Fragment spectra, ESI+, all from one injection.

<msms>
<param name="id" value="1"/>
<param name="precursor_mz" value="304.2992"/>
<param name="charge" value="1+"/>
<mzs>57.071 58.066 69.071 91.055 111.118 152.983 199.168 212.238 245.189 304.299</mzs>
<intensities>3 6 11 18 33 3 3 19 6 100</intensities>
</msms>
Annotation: By mass alone: 111.118 C8H15+, 69.071 C5H9+. RT = 14.9 min CE 30.

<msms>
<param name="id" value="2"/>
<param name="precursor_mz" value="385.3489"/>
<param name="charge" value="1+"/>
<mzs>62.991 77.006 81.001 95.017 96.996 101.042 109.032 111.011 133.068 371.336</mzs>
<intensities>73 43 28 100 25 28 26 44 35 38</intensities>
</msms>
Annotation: No confident match or formula. RT = 14.9 min CE 30.

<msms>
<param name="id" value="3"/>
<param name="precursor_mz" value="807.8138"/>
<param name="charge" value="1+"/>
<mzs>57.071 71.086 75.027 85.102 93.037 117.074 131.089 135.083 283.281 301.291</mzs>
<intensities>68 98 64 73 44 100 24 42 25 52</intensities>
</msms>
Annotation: By mass alone: 85.102 C6H13+, 71.086 C5H11+. RT = 15.0 min CE 30.

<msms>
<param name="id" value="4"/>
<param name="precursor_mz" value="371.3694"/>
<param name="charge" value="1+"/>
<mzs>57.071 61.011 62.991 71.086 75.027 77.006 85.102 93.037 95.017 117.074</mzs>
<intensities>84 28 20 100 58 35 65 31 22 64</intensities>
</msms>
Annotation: By mass alone: 85.102 C6H13+, 71.086 C5H11+. RT = 14.9 min CE 30.

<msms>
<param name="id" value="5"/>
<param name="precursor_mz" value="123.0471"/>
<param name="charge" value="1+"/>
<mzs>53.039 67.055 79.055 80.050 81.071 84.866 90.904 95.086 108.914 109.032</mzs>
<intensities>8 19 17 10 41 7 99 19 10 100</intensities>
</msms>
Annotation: Not annotated. RT = 14.9 min CE 30.

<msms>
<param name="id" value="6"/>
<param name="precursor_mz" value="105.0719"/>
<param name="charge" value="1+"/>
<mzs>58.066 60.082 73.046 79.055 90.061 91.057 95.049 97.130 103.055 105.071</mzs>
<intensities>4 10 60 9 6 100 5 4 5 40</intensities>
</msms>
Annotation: Losses from the precursor: CH4O to 73.046. By mass alone: 79.055 C6H7+. RT = 15.0 min CE 30.

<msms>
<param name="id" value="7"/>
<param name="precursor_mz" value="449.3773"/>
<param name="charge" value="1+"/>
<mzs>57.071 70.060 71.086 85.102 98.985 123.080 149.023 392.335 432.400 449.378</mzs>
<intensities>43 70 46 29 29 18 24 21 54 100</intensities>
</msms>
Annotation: By mass alone: 123.080 C8H11O+, 85.102 C6H13+, 71.086 C5H11+. RT = 15.0 min CE 30.

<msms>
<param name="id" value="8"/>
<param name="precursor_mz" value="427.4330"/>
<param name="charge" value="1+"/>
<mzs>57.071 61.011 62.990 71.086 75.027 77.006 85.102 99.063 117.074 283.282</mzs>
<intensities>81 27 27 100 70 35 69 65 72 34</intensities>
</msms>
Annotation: By mass alone: 85.102 C6H13+. RT = 14.9 min CE 30.

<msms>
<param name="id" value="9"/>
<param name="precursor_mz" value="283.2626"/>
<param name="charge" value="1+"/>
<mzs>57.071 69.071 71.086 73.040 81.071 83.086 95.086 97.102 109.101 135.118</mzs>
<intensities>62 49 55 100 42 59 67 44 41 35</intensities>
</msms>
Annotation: Ion formula C18H35O2+; adduct and structure open. May be an in-source fragment. RT = 14.8 min CE 30.
Peaks: 57.071 C4H9+; 69.071 C5H9+; 71.086 C5H11+; 81.071 C6H9+; 83.086 C6H11+; 95.086 C7H11+ loss of C11H24O2; 97.102 C7H13+ loss of C11H22O2; 109.101 C8H13+ loss of C10H22O2; 135.118 C10H15+ loss of C8H20O2

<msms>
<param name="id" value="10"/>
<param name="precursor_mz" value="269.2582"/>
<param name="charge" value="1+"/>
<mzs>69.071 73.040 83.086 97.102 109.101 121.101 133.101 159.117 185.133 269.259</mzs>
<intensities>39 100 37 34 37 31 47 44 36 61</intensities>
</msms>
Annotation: Likely formula C16H32N2O ([M+H]+, ion C16H33N2O+). RT = 14.8 min CE 30.
Peaks: 69.071 C5H9+; 73.040 C2H5N2O+ loss of C14H28; 83.086 C6H11+ loss of C10H22N2O; 97.102 C7H13+ loss of C9H20N2O; 109.101 C8H13+ loss of C8H20N2O; 121.101 C9H13+ loss of C7H20N2O; 133.101 C10H13+ loss of C6H20N2O; 269.259 precursor

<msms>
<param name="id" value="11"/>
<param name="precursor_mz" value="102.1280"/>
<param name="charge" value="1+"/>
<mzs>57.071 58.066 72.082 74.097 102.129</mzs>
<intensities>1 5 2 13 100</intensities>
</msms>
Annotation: Likely Triethylamine, CCN(CC)CC (C6H15N, [M+H]+). Class: Organonitrogen compounds. RT = 15.0 min CE 30.
Peaks: 57.071 C4H9+ loss of C2H7N; 58.066 C3H8N+ loss of C3H8; 72.082 C4H10N+ loss of C2H6; 74.097 C4H12N+ loss of C2H4; 102.129 precursor
Candidates for C6H15N [M+H]+, with the chance of each: 78% Triethylamine, CCN(CC)CC; 22% none of these

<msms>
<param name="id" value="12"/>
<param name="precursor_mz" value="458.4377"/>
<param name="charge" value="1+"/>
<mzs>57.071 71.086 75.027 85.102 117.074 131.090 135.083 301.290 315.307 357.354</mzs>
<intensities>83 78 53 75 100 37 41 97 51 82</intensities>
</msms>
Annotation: By mass alone: 85.102 C6H13+, 71.086 C5H11+. RT = 14.9 min CE 30.

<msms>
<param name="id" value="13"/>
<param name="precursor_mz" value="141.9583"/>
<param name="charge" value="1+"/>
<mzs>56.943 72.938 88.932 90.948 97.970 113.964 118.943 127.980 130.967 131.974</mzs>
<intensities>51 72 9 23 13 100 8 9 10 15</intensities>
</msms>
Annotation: Likely inorganic or metal-containing ion. RT = 14.9 min CE 30.

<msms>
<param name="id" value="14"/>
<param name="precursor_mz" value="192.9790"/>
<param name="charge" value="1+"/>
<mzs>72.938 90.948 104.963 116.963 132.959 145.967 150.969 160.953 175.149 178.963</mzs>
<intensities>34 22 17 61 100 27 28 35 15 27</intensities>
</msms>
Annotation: Likely inorganic or metal-containing ion. RT = 14.8 min CE 30.

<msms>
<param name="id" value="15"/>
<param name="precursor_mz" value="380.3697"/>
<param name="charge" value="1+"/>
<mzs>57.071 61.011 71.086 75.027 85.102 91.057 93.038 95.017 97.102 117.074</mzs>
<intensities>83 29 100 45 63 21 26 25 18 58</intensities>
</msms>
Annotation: By mass alone: 97.102 C7H13+, 85.102 C6H13+, 71.086 C5H11+. RT = 14.9 min CE 30.

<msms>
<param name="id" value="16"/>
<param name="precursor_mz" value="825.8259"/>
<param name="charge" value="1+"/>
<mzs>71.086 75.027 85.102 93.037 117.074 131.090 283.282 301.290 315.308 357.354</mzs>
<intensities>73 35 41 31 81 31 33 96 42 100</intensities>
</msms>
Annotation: By mass alone: 85.102 C6H13+. RT = 14.9 min CE 30.

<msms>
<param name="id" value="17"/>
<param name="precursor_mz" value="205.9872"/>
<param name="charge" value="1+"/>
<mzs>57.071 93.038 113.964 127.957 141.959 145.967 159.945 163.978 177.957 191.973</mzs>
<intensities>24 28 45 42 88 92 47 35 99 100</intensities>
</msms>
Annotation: Likely inorganic or metal-containing ion. RT = 14.9 min CE 30.

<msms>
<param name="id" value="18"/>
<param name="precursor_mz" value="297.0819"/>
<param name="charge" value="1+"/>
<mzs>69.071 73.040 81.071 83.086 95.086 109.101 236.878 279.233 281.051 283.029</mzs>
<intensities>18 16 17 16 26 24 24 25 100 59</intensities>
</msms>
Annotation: By mass alone: 95.086 C7H11+, 83.086 C6H11+, 81.071 C6H9+, 73.040 C2H5N2O+. RT = 14.9 min CE 30.

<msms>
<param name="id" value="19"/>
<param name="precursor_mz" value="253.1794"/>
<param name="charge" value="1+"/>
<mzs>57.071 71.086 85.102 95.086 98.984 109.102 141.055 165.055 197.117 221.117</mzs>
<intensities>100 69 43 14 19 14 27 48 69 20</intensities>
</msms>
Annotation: Likely formula C15H24O3 ([M+H]+, ion C15H25O3+). RT = 14.9 min CE 30.
Peaks: 57.071 C4H9+ loss of C11H16O3; 71.086 C5H11+ loss of C10H14O3; 85.102 C6H13+ loss of C9H12O3; 95.086 C7H11+ loss of C8H14O3; 109.102 C8H13+ loss of C7H12O3; 141.055 C7H9O3+ loss of C8H16; 197.117 C11H17O3+ loss of C4H8

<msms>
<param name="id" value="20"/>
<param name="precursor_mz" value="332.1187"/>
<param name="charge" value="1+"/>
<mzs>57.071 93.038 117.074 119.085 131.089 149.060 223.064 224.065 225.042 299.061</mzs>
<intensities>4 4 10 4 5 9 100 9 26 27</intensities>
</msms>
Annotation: Likely siloxane background ion. RT = 14.9 min CE 30.

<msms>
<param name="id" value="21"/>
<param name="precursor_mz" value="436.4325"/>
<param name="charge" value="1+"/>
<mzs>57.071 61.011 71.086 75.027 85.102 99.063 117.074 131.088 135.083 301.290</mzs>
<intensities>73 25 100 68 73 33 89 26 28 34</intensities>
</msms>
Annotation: By mass alone: 85.102 C6H13+. RT = 14.9 min CE 30.

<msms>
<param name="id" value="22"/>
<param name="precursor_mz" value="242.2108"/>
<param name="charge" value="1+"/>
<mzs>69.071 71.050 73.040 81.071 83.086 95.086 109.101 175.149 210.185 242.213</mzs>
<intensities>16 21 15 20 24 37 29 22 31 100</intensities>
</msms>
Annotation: Likely formula C14H27NO2 ([M+H]+, ion C14H28NO2+). RT = 14.9 min CE 30.
Peaks: 69.071 C5H9+ loss of C9H19NO2; 71.050 C4H7O+ loss of C10H21NO; 81.071 C6H9+ loss of C8H19NO2; 83.086 C6H11+ loss of C8H17NO2; 95.086 C7H11+ loss of C7H17NO2; 109.101 C8H13+ loss of C6H15NO2; 175.149 C13H19+ loss of CH9NO2; 210.185 C13H24NO+ loss of CH4O; 242.213 precursor
Candidates for C14H27NO2 [M+H]+, with the chance of each: 33% methyl (Z)-13-aminotridec-8-enoate, COC(=O)CCCCCCC=CCCCCN; 67% none of these

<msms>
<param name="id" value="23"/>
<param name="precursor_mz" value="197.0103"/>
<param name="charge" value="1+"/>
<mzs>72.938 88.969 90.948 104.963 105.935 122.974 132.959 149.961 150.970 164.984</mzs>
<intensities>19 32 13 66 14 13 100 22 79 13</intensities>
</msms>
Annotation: Likely inorganic or metal-containing ion. RT = 14.8 min CE 30.

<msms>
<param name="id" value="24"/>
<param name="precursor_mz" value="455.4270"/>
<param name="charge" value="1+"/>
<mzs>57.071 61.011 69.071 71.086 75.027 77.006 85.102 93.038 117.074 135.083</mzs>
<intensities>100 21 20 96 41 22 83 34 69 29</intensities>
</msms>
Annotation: By mass alone: 85.102 C6H13+. RT = 14.8 min CE 30.

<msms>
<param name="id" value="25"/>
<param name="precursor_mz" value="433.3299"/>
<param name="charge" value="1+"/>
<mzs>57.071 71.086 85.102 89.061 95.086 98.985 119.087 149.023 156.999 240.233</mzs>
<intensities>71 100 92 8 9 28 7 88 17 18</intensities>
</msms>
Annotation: Likely formula C27H44O4 ([M+H]+, ion C27H45O4+). Class: Benzene and substituted derivatives. RT = 14.9 min CE 30.
Peaks: 57.071 C4H9+; 71.086 C5H11+; 85.102 C6H13+; 95.086 C7H11+; 119.087 C9H11+; 149.023 C8H5O3+
Candidates for C27H44O4 [M+H]+, with the chance of each: 14% CC(C)CCCCCCCOC(=O)c1ccccc1C(=O)OCCCCCCC(C)C; 9% 2-O-decyl 1-O-nonyl benzene-1,2-dicarboxylate, CCCCCCCCCCOC(=O)c1ccccc1C(=O)OCCCCCCCCC; 77% none of these

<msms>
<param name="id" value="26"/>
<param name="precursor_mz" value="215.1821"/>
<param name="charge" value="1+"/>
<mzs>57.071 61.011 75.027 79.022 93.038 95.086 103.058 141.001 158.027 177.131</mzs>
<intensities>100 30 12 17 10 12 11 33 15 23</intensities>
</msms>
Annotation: By mass alone: 95.086 C7H11+. RT = 14.9 min CE 30.

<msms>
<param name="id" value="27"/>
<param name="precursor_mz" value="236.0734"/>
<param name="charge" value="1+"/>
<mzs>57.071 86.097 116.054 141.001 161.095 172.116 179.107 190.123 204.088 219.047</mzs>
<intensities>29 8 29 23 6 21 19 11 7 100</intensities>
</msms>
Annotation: Ion formula probably C12H14NO2S+. RT = 14.9 min CE 30.

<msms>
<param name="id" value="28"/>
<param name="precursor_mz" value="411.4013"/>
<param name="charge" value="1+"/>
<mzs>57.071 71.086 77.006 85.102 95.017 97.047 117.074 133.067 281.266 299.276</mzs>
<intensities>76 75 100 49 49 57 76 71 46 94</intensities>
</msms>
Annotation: By mass alone: 85.102 C6H13+, 71.086 C5H11+. RT = 14.9 min CE 30.

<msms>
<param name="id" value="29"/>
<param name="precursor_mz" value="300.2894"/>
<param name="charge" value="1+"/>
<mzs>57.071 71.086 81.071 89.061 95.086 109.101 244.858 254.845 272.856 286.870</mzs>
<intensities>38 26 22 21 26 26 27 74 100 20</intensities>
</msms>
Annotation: Likely formula C18H34O2 ([M+NH4]+, ion C18H38NO2+). RT = 14.8 min CE 30.
Peaks: 57.071 C4H9+; 71.086 C5H11+; 81.071 C6H9+; 95.086 C7H11+; 109.101 C8H13+ loss of C10H25NO2

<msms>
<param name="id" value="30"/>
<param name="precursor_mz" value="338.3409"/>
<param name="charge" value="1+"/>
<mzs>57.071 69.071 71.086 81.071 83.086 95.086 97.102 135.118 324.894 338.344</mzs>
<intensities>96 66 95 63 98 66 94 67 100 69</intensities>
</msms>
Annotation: Ion formula C22H44NO+; adduct and structure open. RT = 15.0 min CE 30.
Peaks: 57.071 C4H9+; 69.071 C5H9+; 71.086 C5H11+; 81.071 C6H9+; 83.086 C6H11+; 95.086 C7H11+; 97.102 C7H13+; 135.118 C10H15+; 338.344 precursor

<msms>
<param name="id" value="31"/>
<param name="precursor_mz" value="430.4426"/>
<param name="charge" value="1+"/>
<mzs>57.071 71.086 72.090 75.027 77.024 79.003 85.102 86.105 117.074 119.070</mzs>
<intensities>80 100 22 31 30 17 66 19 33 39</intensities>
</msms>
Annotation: By mass alone: 119.070 C5H11O3+, 85.102 C6H13+, 77.024 C2H5O3+. RT = 14.9 min CE 30.

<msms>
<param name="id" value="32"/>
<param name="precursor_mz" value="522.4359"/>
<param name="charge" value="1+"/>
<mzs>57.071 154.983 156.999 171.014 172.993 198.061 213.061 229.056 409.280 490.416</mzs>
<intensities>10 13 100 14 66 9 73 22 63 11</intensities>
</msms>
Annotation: By mass alone: 57.071 C4H9+. RT = 14.9 min CE 30.

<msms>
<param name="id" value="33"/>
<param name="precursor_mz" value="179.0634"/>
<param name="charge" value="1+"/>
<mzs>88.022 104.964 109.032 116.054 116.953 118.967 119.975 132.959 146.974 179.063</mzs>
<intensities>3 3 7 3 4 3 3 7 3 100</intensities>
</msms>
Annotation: No annotation. RT = 14.8 min CE 30.

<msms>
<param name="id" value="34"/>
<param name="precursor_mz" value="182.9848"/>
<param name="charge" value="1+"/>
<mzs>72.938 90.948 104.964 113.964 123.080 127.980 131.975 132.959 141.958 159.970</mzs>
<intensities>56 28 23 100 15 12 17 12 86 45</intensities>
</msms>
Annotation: Likely inorganic or metal-containing ion. RT = 14.9 min CE 30.

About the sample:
Species: Homo sapiens
Acquired on: Agilent 6545 QTOF
Preparation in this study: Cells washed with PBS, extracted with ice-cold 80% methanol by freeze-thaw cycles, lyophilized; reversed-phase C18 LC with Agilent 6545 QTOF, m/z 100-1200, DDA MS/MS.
Sample: genotype: control (empty vector); material: breast cancer cells; extract: 80% methanol; strain: MDA-MB-231; chromatography: Reversed phase; Agilent InfityLab Poroshell 120 SB-C18 (100 x 2.1mm, 2.7um)
Dataset: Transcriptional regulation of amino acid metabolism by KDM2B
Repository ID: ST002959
